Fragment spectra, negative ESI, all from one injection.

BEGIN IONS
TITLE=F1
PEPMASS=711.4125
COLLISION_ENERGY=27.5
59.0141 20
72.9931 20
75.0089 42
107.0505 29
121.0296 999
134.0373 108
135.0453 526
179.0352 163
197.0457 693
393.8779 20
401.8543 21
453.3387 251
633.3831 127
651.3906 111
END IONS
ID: Ranked ion formulas (unconfirmed): C42H55N4O6-, score 0.13. Neutral losses: C2H4O2 to 651.3906.

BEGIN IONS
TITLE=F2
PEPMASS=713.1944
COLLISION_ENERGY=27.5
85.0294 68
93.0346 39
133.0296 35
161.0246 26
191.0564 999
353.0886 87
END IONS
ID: Tentative composition C31H37O19-.
Fragment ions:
  353.0886 C16H17O9-
  191.0564 C7H11O6-
  85.0294 C4H5O2-

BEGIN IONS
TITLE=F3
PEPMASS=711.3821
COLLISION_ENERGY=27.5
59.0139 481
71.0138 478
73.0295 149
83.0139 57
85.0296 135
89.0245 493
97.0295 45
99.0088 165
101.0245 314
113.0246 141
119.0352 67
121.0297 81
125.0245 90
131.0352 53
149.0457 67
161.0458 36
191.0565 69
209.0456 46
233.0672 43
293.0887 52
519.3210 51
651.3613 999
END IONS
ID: Tentative composition C34H55N4O12-.
Fragment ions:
  651.3613 C32H51N4O10- loss of C2H4O2
  233.0672 C9H13O7-
  209.0456 C10H9O5-
  191.0565 C7H11O6-
  149.0457 C5H9O5-
  131.0352 C5H7O4-
  125.0245 C6H5O3-
  121.0297 C7H5O2-
  119.0352 C4H7O4-
  113.0246 C5H5O3-
  101.0245 C4H5O3-
  99.0088 C4H3O3-
  97.0295 C5H5O2-
  89.0245 C3H5O3-
  85.0296 C4H5O2-
  83.0139 C4H3O2-
  73.0295 C3H5O2-
  71.0138 C3H3O2-
  59.0139 C2H3O2-

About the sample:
Organism listed for the study: Crataegus pinnatifida
Mass spectrometer: Q Exactive
Dataset: Reference metabolome of Crataegus pinnatifida, several tissues, redundant spectra removed
